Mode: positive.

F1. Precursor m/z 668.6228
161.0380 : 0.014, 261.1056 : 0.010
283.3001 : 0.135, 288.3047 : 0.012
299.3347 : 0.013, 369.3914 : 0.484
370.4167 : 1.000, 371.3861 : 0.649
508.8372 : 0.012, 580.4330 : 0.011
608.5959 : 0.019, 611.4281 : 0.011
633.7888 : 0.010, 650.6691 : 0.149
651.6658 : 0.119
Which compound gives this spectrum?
Best ion formula, uncertain: C45H80NO2+. What was isolated is the M+2 isotope of that ion. RT 28.6 min.

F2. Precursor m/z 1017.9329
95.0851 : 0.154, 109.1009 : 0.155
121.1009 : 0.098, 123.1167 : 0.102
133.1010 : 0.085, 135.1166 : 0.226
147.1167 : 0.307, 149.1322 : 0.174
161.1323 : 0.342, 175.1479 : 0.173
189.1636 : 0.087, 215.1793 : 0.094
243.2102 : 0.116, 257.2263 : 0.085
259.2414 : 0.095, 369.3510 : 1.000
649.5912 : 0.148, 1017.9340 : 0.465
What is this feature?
By mass alone: 161.1323 C12H17+, 149.1322 C11H17+, 147.1167 C11H15+, 135.1166 C10H15+, 133.1010 C10H13+, 123.1167 C9H15+, 121.1009 C9H13+, 109.1009 C8H13+, 95.0851 C7H11+. Formula: undetermined. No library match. RT 28.6 min.

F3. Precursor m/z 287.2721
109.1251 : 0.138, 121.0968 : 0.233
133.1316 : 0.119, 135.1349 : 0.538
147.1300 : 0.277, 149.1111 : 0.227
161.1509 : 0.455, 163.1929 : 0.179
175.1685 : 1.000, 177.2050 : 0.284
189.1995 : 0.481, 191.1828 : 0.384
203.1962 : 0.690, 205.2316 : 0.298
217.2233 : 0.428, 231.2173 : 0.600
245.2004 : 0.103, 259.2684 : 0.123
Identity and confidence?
Ion formula C21H35+; adduct and structure open. This scan alone may not settle the call. Much of the strong signal is not assigned to this ion. RT 28.6 min.

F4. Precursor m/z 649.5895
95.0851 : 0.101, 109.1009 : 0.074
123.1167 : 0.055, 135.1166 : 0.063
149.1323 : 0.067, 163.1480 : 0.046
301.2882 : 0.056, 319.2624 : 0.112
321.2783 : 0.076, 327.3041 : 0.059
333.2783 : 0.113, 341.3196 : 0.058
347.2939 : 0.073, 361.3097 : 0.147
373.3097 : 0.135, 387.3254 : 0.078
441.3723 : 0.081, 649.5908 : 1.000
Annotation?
Best ion formula, uncertain: C45H77O2+. (p = 0.77). RT 28.7 min.
Fragment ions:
- 649.5908 precursor
- 441.3723 C30H49O2+
- 387.3254 C26H43O2+
- 373.3097 C25H41O2+
- 361.3097 C24H41O2+
- 347.2939 C23H39O2+
- 341.3196 C25H41+
- 333.2783 C22H37O2+
- 327.3041 C24H39+
- 321.2783 C21H37O2+
- 319.2624 C21H35O2+
- 301.2882 C22H37+
- 163.1480 C12H19+
- 149.1323 C11H17+
- 135.1166 C10H15+
- 123.1167 C9H15+
- 109.1009 C8H13+
- 95.0851 C7H11+

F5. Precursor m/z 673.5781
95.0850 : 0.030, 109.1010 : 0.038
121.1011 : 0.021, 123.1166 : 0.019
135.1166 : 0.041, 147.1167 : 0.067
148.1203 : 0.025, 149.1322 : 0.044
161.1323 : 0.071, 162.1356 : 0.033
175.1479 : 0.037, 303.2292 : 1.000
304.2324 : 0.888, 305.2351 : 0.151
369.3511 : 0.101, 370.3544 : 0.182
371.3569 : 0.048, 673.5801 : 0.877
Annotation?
Ion formula C45H76NaO2+; adduct and structure open. What was isolated is the M+2 isotope of that ion. RT 28.7 min.

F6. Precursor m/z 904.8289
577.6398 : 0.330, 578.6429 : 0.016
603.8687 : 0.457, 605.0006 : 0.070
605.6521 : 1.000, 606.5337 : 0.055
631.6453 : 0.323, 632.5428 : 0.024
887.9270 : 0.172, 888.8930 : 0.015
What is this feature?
Best ion formula, uncertain: C57H110NO6+. RT 28.7 min.

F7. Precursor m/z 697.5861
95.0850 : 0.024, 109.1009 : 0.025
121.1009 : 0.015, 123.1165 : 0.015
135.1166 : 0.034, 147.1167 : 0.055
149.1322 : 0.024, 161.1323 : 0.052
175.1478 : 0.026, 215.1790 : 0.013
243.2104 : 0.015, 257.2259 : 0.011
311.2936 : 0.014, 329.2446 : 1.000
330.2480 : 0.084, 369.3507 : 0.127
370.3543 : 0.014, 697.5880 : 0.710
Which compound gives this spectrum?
C47H78NaO2+; most likely C47H78O2 as [M+Na]+. No structure assigned. Likely class: Steroids and steroid derivatives. (p = 0.95). RT 28.7 min.
Fragment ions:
- 697.5880 precursor
- 369.3507 C27H45+
- 329.2446 C20H34NaO2+
- 161.1323 C12H17+
- 147.1167 C11H15+

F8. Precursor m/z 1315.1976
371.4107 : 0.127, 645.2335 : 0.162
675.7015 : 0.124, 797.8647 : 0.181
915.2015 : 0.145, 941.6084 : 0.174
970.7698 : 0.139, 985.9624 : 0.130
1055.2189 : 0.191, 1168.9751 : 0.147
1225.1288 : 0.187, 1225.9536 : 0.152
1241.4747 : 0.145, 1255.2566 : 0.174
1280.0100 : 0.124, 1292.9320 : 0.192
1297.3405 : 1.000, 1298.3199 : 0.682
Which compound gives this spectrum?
Best ion formula, uncertain: C90H156NO4+. Another ion of the same compound would help confirm this. RT 28.7 min.

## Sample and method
Acquired on: LTQ Velos ETD
This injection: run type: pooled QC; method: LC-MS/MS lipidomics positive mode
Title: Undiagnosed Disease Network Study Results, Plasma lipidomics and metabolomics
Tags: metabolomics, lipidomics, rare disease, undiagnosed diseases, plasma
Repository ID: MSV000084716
